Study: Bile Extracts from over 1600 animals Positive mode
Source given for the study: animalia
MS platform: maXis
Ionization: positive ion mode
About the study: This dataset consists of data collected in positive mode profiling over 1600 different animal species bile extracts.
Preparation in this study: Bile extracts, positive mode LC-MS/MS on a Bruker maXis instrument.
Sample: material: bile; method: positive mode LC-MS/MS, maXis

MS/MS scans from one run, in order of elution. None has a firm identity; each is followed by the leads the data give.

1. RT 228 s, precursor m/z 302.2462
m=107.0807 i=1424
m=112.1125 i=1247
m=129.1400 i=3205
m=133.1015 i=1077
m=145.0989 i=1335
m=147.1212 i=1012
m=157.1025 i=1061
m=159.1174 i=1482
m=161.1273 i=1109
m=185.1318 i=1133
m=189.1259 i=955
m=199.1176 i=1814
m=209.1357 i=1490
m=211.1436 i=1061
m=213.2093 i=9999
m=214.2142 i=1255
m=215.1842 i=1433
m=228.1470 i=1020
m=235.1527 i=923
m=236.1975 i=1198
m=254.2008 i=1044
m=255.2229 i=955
Ion formula probably C20H32NO+. Much of the strong signal is not assigned to this ion.

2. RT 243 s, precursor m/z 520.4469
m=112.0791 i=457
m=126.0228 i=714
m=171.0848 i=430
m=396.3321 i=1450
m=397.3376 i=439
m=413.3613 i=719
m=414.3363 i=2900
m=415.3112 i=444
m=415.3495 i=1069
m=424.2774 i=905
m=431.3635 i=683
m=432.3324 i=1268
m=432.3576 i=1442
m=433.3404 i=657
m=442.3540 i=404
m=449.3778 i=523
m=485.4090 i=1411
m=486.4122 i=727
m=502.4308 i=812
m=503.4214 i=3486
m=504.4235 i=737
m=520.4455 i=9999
Ion formula probably C31H58N3O3+. (p = 0.54).
Fragment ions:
520.4455 = C31H58N3O3+ (precursor)
503.4214 = C31H55N2O3+ (NH3 lost)
485.4090 = C31H53N2O2+ (H2O + NH3 lost)
433.3404 = C26H45N2O3+ (C5H13N lost)
432.3576 = C26H46N3O2+ (C5H12O lost)
431.3635 = C27H47N2O2+ (C4H11NO lost)

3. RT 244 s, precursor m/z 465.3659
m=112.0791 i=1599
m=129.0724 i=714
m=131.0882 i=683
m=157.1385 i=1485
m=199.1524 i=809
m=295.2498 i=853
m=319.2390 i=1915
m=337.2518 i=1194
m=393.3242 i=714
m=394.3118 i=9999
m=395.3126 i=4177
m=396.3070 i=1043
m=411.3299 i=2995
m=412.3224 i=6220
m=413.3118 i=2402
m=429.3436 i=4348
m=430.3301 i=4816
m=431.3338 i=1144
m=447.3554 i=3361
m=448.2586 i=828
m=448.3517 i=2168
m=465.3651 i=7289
[M+H]+ of C27H48N2O4; probably 1,3-diaminopropane-CA, CC(CCC(=O)NCCCN)C1CCC2C3C(O)CC4CC(O)CCC4(C)C3CC(O)C12C or a near isomer. (p = 0.89).
Ranked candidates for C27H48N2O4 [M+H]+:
1,3-diaminopropane-CA, CC(CCC(=O)NCCCN)C1CCC2C3C(O)CC4CC(O)CCC4(C)C3CC(O)C12C (0.34)
CC(CCC(=O)NCCCN)C1CCC2C3C(O)C(O)C4CC(O)CCC4(C)C3CCC12C (in silico) (0.03)
none of these (0.63)
Fragment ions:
465.3651 = C27H49N2O4+ (precursor)
447.3554 = C27H47N2O3+ (H2O lost)
430.3301 = C27H44NO3+ (H2O + NH3 lost)
429.3436 = C27H45N2O2+ (2 H2O lost)
413.3118 = C26H41N2O2+ (CH8O2 lost)
412.3224 = C27H42NO2+ (2 H2O + NH3 lost)
396.3070 = C23H42NO4+ (C4H7N lost)
394.3118 = C27H40NO+ (H9NO3 lost)
393.3242 = C27H41N2+ (H8O4 lost)
337.2518 = C24H33O+

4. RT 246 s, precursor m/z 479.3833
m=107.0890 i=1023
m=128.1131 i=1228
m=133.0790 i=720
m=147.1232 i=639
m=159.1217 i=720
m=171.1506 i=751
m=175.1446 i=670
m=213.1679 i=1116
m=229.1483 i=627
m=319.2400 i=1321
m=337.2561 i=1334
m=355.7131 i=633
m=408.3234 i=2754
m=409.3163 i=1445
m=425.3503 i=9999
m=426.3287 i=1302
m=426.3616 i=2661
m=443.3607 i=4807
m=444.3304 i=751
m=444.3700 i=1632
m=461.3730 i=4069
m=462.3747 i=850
[M+H]+ of C28H50N2O4; probably Putrescine-CA, CC(CCC(=O)NCCCCN)C1CCC2C3C(O)CC4CC(O)CCC4(C)C3CC(O)C12C or a near isomer. Class: Steroids and steroid derivatives. (p = 0.84).
Ranked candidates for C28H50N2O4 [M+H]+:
Putrescine-CA, CC(CCC(=O)NCCCCN)C1CCC2C3C(O)CC4CC(O)CCC4(C)C3CC(O)C12C (0.45)
CC(CCC(=O)NCCCCN)C1CCC2C3C(O)C(O)C4CC(O)CCC4(C)C3CCC12C (in silico) (0.03)
none of these (0.52)
Fragment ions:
461.3730 = C28H49N2O3+ (H2O lost)
443.3607 = C28H47N2O2+ (2 H2O lost)
425.3503 = C28H45N2O+ (3 H2O lost)
408.3234 = C28H42NO+ (H9NO3 lost)
319.2400 = C19H31N2O2+
175.1446 = C8H19N2O2+
171.1506 = C9H19N2O+

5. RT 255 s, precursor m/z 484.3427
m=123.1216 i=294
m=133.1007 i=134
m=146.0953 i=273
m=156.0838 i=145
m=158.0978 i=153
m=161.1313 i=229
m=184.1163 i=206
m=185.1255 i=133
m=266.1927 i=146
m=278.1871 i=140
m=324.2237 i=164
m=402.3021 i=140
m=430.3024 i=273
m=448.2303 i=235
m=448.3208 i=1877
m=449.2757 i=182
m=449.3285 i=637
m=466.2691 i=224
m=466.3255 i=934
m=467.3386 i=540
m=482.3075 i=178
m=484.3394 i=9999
Ion formula probably C28H47NNaO4+. Another ion of the same compound would help confirm this. (p = 0.54).
Fragment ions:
484.3394 = C28H47NNaO4+ (precursor)
466.3255 = C28H45NNaO3+ (H2O lost)
402.3021 = C25H40NO3+ (C3H7NaO lost)
278.1871 = C18H25NNa+
133.1007 = C10H13+

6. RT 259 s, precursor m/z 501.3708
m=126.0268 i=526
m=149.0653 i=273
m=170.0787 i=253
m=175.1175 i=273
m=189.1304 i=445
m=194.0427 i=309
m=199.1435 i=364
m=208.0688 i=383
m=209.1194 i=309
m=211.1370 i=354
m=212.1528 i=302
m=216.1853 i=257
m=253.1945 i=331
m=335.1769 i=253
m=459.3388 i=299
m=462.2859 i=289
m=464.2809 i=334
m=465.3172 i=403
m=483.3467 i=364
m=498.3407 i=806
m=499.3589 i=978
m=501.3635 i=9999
No confident formula. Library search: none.

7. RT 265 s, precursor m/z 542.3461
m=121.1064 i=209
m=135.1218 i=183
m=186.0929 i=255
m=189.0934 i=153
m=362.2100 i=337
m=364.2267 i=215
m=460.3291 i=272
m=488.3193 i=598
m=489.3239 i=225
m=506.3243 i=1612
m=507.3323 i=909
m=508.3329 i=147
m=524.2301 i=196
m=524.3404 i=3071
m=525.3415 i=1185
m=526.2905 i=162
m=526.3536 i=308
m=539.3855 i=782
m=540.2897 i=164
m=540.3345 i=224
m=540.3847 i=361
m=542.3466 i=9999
Ion formula probably C32H48NO6+. (p = 0.52).
Fragment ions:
542.3466 = C32H48NO6+ (precursor)
524.3404 = C32H46NO5+ (H2O lost)
506.3243 = C32H44NO4+ (2 H2O lost)
488.3193 = C32H42NO3+ (3 H2O lost)
364.2267 = C24H30NO2+

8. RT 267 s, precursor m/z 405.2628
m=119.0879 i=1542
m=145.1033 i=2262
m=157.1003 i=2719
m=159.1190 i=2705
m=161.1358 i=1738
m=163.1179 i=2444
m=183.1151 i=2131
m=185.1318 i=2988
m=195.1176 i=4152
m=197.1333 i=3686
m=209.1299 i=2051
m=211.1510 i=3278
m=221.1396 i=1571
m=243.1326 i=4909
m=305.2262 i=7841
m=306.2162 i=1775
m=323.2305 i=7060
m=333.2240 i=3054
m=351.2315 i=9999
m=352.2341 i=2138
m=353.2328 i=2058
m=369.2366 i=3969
[M+H]+ of C24H36O5; probably 3a-7,12-diketo-cholanic-acid, CC(CCC(=O)O)C1CCC2C3C(=O)CC4CC(O)CCC4(C)C3CC(=O)C12C or a near isomer.

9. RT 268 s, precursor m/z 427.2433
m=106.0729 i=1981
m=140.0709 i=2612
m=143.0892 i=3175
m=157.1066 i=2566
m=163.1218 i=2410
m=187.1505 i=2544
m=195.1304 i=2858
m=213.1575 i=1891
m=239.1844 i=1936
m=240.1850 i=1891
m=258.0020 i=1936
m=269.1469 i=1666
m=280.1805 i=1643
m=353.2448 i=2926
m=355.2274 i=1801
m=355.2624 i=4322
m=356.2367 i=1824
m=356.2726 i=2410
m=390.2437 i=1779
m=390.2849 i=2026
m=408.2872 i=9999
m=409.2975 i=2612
Composition C24H36NaO5+; not identified further. Another ion of the same compound would help confirm this.

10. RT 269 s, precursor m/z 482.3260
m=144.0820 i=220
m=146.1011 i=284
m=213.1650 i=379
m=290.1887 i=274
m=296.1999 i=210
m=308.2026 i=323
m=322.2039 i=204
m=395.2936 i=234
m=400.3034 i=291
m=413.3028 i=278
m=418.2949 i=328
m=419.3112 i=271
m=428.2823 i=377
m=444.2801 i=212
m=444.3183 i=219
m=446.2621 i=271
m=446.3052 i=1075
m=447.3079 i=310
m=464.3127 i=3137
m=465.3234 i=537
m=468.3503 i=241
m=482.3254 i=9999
Precursor loses 2 H2O to 446.3052. No confident formula. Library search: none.

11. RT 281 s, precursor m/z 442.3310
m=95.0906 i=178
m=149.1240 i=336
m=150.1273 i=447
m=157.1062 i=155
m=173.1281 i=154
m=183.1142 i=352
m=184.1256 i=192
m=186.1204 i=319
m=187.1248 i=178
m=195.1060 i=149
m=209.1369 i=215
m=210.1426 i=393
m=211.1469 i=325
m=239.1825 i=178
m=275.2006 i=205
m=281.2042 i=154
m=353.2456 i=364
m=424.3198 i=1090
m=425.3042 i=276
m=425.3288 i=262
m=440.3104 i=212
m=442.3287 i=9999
Ion formula probably C28H44NO3+.

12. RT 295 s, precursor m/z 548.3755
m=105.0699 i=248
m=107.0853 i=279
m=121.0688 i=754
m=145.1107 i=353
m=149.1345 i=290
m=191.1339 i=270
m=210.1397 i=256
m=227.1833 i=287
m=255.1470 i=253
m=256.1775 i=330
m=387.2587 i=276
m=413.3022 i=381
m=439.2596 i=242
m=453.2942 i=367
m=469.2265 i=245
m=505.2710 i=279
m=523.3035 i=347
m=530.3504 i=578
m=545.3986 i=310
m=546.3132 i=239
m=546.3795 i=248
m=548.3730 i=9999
Composition C28H54NO9+; not identified further. This scan alone may not settle the call.

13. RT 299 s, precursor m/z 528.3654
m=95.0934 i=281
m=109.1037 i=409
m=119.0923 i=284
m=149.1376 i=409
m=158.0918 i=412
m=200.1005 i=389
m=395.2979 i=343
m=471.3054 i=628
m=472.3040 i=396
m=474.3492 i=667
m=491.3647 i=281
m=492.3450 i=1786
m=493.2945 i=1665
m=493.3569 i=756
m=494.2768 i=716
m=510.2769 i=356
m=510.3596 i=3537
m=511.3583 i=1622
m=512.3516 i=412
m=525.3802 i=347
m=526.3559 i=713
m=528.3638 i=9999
Likely formula C32H49NO5 ([M+H]+, ion C32H50NO5+). Class: Steroids and steroid derivatives. This scan alone may not settle the call. (p = 0.92).
Ranked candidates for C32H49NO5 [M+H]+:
COc1ccc(CNC(=O)CCC(C)C2CCC3C4C(O)CC5CC(O)CCC5(C)C4CC(O)C23C)cc1 (0.05)
Cholyl Tyramine, CC(CCC(=O)NCCc1ccc(O)cc1)C1CCC2C3C(O)CC4CC(O)CCC4(C)C3CC(O)C12C (in silico) (0.05)
COc1ccccc1CNC(=O)CCC(C)C1CCC2C3C(O)CC4CC(O)CCC4(C)C3CC(O)C12C (0.04)
none of these (0.86)
Fragment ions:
528.3638 = C32H50NO5+ (precursor)
510.3596 = C32H48NO4+ (H2O lost)
492.3450 = C32H46NO3+ (2 H2O lost)
472.3040 = C28H42NO5+ (C4H8 lost)
471.3054 = C29H43O5+ (C3H7N lost)

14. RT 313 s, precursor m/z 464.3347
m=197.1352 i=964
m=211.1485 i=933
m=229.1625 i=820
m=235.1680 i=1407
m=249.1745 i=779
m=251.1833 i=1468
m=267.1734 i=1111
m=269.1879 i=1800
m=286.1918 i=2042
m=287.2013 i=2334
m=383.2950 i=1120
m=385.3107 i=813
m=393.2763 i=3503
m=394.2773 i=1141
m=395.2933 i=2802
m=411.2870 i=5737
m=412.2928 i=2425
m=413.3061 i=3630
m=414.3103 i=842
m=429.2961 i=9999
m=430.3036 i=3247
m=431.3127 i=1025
Ion formula probably C27H46NO5+. Class: Steroids and steroid derivatives. (p = 0.80).
Fragment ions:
429.2961 = C27H41O4+ (H2O + NH3 lost)
411.2870 = C27H39O3+ (2 H2O + NH3 lost)
393.2763 = C27H37O2+ (H9NO3 lost)
385.3107 = C26H41O2+ (CH5NO3 lost)
383.2950 = C26H39O2+ (CH7NO3 lost)
287.2013 = C19H27O2+
251.1833 = C12H27O5+
235.1680 = C15H23O2+
211.1485 = C16H19+

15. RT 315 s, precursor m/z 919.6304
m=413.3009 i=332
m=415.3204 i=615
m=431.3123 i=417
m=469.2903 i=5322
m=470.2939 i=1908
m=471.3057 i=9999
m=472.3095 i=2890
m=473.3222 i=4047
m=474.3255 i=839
Ion formula probably C54H88NaO10+. This scan alone may not settle the call. (p = 0.90).
Ranked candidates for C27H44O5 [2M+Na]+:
CC(=CCCC(C)C1CCC2C3C(O)CC4CC(O)CCC4(C)C3CC(O)C12C)C(=O)O (0.18)
none of these (0.82)

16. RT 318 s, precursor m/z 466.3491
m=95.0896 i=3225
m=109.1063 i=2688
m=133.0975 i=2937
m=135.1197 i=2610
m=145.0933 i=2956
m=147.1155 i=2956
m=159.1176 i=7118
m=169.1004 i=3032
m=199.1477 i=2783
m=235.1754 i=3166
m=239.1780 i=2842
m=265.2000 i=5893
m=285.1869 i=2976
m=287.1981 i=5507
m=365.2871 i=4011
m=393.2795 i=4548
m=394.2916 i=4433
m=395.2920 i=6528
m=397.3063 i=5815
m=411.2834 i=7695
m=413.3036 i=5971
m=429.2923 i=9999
Composition C27H48NO5+; not identified further. This scan alone may not settle the call.

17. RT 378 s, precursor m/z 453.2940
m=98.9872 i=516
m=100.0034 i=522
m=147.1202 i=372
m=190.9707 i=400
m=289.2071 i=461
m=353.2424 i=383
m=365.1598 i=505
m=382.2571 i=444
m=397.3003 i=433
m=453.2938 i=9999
Ion formula probably C27H42NaO4+. Another ion of the same compound would help confirm this.

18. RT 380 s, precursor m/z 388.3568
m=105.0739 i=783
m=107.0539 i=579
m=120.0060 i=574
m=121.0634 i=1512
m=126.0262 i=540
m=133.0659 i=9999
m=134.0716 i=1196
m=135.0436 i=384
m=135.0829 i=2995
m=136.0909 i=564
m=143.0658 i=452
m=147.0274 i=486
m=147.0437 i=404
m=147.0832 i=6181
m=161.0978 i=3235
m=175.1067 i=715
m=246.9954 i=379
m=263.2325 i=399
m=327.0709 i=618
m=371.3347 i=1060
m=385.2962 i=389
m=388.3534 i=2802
Composition C26H46NO+; not identified further.

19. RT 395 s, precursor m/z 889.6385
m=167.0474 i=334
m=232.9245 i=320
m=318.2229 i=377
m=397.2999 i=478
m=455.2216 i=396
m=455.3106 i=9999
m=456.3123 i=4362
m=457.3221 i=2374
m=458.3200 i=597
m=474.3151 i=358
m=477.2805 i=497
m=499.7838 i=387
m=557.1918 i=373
Ion formula probably C54H88NaO8+. The selected precursor is its M+2 isotope peak. (p = 0.67)

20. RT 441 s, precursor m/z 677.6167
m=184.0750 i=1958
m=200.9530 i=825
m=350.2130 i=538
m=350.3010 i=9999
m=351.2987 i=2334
Ion formula probably C40H82N2NaO4+. (p = 0.61).
Fragment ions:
350.3010 = C20H41NNaO2+

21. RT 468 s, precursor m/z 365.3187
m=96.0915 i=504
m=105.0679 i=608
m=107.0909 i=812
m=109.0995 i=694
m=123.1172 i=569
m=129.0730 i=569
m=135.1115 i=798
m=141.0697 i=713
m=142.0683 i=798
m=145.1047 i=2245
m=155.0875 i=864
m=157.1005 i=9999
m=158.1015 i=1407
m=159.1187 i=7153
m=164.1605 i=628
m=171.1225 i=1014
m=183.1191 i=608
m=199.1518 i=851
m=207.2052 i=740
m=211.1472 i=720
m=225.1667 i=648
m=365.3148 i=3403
Ion formula probably C27H41+.

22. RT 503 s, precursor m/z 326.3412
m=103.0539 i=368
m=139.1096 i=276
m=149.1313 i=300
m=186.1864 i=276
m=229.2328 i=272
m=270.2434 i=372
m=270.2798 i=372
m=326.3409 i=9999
Ion formula probably C21H44NO+. This scan alone may not settle the call.
